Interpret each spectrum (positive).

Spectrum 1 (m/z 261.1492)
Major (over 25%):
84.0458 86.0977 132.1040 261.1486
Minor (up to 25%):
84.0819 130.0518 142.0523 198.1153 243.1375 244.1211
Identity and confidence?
Small ions: 86.0977 C5H12N+, 84.0819 C5H10N+. RT = 3.4 min

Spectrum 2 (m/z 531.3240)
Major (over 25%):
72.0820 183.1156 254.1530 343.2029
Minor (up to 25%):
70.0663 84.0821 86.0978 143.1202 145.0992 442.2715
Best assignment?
Small ions: 72.0820 C4H10N+, 70.0663 C4H8N+. RT = 3.4 min

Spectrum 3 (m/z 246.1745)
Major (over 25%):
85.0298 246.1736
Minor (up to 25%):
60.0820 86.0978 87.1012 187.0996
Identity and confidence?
Neutral losses: C3H9N to 187.0996. Small ions: 60.0820 C3H10N+. RT = 3.6 min

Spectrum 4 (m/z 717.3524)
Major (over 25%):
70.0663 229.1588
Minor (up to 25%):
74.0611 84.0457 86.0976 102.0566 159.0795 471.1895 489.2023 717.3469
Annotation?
Small ions: 86.0976 C5H12N+, 84.0457 C4H6NO+, 74.0611 C3H8NO+, 70.0663 C4H8N+. RT = 3.7 min

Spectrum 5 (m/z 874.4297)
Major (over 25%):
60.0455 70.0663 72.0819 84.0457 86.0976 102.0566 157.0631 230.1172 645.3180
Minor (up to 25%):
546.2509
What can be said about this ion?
Small ions: 86.0976 C5H12N+, 84.0457 C4H6NO+, 72.0819 C4H10N+, 70.0663 C4H8N+, 60.0455 C2H6NO+. RT = 3.7 min

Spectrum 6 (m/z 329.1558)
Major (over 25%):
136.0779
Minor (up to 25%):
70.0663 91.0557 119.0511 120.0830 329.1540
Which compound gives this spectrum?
Tentative composition C15H25N2O4S+. RT = 3.7 min.
Peak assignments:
70.0663 C4H8N+
120.0830 C5H14NS+
136.0779 C5H14NOS+
329.1540 C15H25N2O4S+ (precursor)

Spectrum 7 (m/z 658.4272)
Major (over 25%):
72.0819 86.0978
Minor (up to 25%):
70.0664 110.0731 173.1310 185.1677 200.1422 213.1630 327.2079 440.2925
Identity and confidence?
Small ions: 86.0978 C5H12N+, 72.0819 C4H10N+, 70.0664 C4H8N+. RT = 4.1 min

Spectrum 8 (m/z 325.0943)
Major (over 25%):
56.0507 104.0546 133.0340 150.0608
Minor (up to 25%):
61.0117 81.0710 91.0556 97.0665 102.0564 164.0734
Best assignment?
Small ions: 81.0710 C6H9+, 56.0507 C3H6N+. RT = 4.6 min

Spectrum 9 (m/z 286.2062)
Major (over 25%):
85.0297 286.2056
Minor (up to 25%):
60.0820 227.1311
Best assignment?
Small ions: 85.0297 C4H5O2+, 60.0820 C3H10N+. RT = 4.8 min

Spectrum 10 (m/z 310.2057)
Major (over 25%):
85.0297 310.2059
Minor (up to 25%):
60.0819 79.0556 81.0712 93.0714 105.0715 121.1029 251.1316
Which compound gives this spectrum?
Small ions: 81.0712 C6H9+, 60.0819 C3H10N+. RT = 4.9 min

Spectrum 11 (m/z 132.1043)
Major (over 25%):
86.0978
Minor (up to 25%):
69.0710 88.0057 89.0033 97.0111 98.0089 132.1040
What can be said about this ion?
Neutral losses: CH2O2 to 86.0978. Small ions: 69.0710 C5H9+. RT = 5.1 min

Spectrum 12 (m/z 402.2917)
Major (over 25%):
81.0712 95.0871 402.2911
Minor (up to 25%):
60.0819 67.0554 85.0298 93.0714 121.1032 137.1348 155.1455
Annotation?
Small ions: 81.0712 C6H9+, 67.0554 C5H7+, 60.0819 C3H10N+. RT = 5.5 min

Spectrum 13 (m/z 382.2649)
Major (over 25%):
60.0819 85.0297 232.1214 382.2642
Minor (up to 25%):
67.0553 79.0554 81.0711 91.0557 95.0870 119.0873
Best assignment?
Small ions: 85.0297 C4H5O2+, 81.0711 C6H9+, 79.0554 C6H7+, 67.0553 C5H7+, 60.0819 C3H10N+. RT = 5.8 min

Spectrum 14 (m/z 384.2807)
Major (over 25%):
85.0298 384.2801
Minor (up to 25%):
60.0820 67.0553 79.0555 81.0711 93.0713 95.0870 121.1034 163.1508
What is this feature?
Small ions: 81.0711 C6H9+, 79.0555 C6H7+, 67.0553 C5H7+, 60.0820 C3H10N+. RT = 6.0 min

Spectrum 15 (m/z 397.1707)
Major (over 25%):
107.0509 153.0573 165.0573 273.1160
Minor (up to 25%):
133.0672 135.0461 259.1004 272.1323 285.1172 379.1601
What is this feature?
Neutral losses: H2O to 379.1601. RT = 6.0 min

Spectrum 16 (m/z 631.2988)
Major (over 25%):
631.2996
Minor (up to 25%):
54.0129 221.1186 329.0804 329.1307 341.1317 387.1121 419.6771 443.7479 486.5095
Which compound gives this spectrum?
Formula candidates: C30H47O14+ (54% of fragment height). RT = 6.3 min

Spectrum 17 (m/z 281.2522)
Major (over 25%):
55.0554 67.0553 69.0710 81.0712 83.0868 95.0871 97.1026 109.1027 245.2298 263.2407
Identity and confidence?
Neutral losses: H2O to 263.2407, 2 H2O to 245.2298. Small ions: 81.0712 C6H9+, 69.0710 C5H9+, 67.0553 C5H7+, 55.0554 C4H7+. RT = 6.6 min

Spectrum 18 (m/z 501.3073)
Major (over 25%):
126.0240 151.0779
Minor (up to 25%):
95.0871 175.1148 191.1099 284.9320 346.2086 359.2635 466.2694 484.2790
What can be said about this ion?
Neutral losses: NH3 to 484.2790, H2O + NH3 to 466.2694. RT = 7.0 min

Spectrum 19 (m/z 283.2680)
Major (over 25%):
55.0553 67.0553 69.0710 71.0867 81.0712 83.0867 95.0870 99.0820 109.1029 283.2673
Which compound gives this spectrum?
Small ions: 83.0867 C6H11+, 71.0867 C5H11+, 69.0710 C5H9+, 67.0553 C5H7+, 55.0553 C4H7+. RT = 7.0 min

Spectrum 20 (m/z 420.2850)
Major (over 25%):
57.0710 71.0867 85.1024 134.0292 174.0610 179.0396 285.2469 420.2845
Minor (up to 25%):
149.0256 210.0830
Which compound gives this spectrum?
Small ions: 85.1024 C6H13+, 71.0867 C5H11+, 57.0710 C4H9+. RT = 7.3 min

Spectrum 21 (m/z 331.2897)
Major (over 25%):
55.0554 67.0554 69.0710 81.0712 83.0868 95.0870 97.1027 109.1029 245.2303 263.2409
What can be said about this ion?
Small ions: 83.0868 C6H11+, 81.0712 C6H9+, 69.0710 C5H9+, 67.0554 C5H7+, 55.0554 C4H7+. RT = 7.4 min

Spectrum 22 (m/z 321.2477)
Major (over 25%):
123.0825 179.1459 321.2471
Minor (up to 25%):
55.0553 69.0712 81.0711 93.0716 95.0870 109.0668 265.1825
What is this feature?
Small ions: 81.0711 C6H9+, 69.0712 C5H9+, 55.0553 C4H7+. RT = 7.5 min

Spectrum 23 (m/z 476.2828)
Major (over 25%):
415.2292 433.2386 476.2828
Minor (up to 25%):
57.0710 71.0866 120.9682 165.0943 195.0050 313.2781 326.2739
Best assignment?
Small ions: 71.0866 C5H11+, 57.0710 C4H9+. RT = 7.7 min

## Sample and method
Organism or sample type: Mus musculus
Mass spectrometer: Q Exactive
Dataset: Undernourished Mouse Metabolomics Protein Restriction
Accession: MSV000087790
